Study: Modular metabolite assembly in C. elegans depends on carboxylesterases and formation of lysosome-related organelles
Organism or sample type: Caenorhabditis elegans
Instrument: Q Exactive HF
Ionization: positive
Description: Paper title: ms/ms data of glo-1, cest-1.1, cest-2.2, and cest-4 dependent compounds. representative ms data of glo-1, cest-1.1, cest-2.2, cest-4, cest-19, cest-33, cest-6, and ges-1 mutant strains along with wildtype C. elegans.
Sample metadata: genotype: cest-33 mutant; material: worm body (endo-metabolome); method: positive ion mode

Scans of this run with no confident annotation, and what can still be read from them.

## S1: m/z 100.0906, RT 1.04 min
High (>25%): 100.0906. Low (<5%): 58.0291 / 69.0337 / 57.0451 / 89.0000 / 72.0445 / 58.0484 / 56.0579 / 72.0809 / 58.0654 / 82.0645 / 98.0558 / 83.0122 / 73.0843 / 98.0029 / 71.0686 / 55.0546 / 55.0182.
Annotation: No confident match or formula.

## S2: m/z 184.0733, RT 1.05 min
High (>25%): 184.0733 [C5H15NO4P+ precursor] / 86.0952 [C5H12N+ (H3PO4 lost)] / 124.9980 [C2H6O4P+ (C3H9N lost)]. Mid (5-25%): 60.0811 [C3H10N+ (C2H5O4P lost)] / 72.9372 / 113.9603. Low (<5%): 98.9798 / 72.0809 [C4H10N+ (CH5O4P lost)] / 114.9608 / 84.0796 [C5H10N+ (H5O4P lost)] / 86.0588 [C4H8NO+ (CH7O3P lost)] / 114.9637 / 141.1022 / 71.0731.
Annotation: Tentatively Phosphocholine, C[N+](C)(C)CCOP(=O)([O-])O (C5H15NO4P, [M]+). This spectrum alone may not be enough to confirm it.
Candidates for C5H14NO4P [M]+, with the chance of each: Phosphocholine, C[N+](C)(C)CCOP(=O)([O-])O (0.68); other (0.32)

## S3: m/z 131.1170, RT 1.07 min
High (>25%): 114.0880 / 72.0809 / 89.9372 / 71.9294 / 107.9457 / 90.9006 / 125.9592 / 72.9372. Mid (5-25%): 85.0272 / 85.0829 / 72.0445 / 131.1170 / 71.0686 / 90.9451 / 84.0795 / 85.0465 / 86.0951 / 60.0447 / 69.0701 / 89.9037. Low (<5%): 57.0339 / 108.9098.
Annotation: Likely formula C6H14N2O ([M+H]+, ion C6H15N2O+). Some main peaks are unassigned, so the spectrum may be mixed.

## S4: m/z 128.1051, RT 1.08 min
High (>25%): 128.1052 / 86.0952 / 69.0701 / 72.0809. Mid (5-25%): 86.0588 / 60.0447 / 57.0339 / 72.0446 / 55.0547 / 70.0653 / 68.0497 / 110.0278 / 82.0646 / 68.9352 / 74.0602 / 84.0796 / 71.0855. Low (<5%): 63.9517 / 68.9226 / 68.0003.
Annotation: Fragments with one fitting formula: 82.0646 C5H8N+, 71.0855 C5H11+.

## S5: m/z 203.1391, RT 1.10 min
High (>25%): 203.1390 [C9H19N2O3+ precursor] / 144.0655 [C6H10NO3+ (C3H9N lost)] / 114.0880 / 84.0432 [C4H6NO+ (C5H13NO2 lost)] / 72.0809 [C4H10N+ (C5H9NO3 lost)]. Mid (5-25%): 84.0796 [C5H10N+ (C4H9NO3 lost)] / 143.1179 [C7H15N2O+ (C2H4O2 lost)] / 116.0672 / 127.0371 / 59.0495 [C3H7O+ (C6H12N2O2 lost)] / 112.0352 / 186.1124 / 144.1019 [C7H14NO2+ (C2H5NO lost)] / 95.0092. Low (<5%): 72.0445 [C3H6NO+ (C6H13NO2 lost)] / 99.0397 / 60.0811 [C3H10N+ (C6H9NO3 lost)].
Annotation: Likely formula C9H18N2O3 ([M+H]+, ion C9H19N2O3+).

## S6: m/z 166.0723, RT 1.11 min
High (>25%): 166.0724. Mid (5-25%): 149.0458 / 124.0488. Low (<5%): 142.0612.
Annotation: Likely formula C6H7N5O ([M+H]+, ion C6H8N5O+).

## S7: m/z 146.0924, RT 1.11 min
High (>25%): 104.0653 / 146.0925 [C5H12N3O2+ precursor] / 129.0640 [C5H9N2O2+ (NH3 lost)] / 87.0422 / 87.0534 / 87.0979 / 60.0560 / 72.0558 / 114.0630. Mid (5-25%): 72.0446 [C3H6NO+ (C2H6N2O lost)] / 86.0952 / 86.0588 [C4H8NO+ (CH4N2O lost)] / 72.0810 [C4H10N+ (CH2N2O2 lost)] / 129.1085 / 70.0654 [C4H8N+ (CH4N2O2 lost)] / 118.9649 / 90.0525 / 70.0734 / 135.0837 / 112.1081 / 75.9851 / 115.1463. Low (<5%): 83.9923.
Annotation: Likely formula C5H11N3O2 ([M+H]+, ion C5H12N3O2+). This scan alone may not settle the call.
Candidates for C5H11N3O2 [M+H]+, with the chance of each: 4-guanidinobutanoic acid, NC(N)=NCCCC(=O)O (0.19); 4-(hydrazinylmethylideneamino)butanoic acid, NN=CNCCCC(=O)O (0.07); other (0.74)

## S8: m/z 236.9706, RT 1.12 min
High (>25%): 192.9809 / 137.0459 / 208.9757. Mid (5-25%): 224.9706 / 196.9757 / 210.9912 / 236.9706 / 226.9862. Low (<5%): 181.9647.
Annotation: Reads as inorganic or metal-containing ion.

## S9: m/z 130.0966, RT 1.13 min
High (>25%): 98.0670 / 84.0432 [C4H6NO+ (CH6N2 lost)] / 71.0493 [C4H7O+ (CH5N3 lost)]. Mid (5-25%): 130.0966 [C5H12N3O+ precursor] / 84.0796 / 56.0499 [C3H6N+ (C2H6N2O lost)]. Low (<5%): 70.0653 [C4H8N+ (CH4N2O lost)].
Annotation: Likely formula C5H11N3O ([M+H]+, ion C5H12N3O+).
Candidates for C5H11N3O [M+H]+, with the chance of each: N-amino-N'-(1-methoxyethenyl)-N-methylmethanimidamide, C=C(N=CN(C)N)OC (0.05); 4-guanidinobutanal, N=C(N)NCCCC=O (0.04); 4-(2-methoxyethyl)-2,3-dihydro-1H-triazole, COCCC1=CNNN1 (0.03); other (0.88)

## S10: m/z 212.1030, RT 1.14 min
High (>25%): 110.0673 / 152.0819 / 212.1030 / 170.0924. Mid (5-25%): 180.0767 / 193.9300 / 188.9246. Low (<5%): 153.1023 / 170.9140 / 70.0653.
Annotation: Tentative composition C9H14N3O3+. This spectrum alone may not be enough to confirm it.

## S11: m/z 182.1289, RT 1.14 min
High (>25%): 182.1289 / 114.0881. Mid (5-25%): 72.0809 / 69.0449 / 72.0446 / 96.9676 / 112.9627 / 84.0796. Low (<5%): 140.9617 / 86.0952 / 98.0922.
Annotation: Tentative composition C9H16N3O+.

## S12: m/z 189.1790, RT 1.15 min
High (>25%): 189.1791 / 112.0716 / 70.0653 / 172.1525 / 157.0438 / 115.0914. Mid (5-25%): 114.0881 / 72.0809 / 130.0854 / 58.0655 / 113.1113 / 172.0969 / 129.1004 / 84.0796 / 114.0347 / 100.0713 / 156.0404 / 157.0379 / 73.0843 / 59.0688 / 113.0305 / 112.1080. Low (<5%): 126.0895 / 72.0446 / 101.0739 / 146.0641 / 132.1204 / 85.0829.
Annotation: The ion is C9H22N3O+. The selected precursor is its M+1 isotope peak.

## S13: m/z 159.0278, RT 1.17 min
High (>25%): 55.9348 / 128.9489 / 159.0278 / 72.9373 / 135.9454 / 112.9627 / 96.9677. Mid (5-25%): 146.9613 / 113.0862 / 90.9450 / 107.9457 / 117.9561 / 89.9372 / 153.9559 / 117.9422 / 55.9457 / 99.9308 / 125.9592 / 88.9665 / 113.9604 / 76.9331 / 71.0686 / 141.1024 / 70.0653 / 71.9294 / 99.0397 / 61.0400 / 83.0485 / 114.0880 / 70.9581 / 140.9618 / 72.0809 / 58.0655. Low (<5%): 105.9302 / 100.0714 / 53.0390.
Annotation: Reads as inorganic or metal-containing ion.

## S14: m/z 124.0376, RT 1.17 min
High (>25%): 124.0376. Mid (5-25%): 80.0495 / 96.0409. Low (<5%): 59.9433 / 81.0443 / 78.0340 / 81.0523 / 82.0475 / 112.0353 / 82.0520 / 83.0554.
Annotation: Neutral losses: CO to 96.0409.

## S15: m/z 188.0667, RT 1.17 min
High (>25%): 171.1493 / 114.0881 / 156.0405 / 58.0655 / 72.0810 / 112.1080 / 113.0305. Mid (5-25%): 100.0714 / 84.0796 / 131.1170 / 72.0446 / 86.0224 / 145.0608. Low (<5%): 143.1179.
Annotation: Tentative composition C6H10N3O4+. This spectrum alone may not be enough to confirm it.

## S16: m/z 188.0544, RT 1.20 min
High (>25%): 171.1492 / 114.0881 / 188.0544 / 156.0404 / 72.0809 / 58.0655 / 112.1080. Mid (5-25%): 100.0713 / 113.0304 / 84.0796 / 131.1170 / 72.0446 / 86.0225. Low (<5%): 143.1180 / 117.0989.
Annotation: The ion is C6H7N5NaO+. This ion alone may not settle the call. Some main peaks are unassigned, so the spectrum may be mixed.
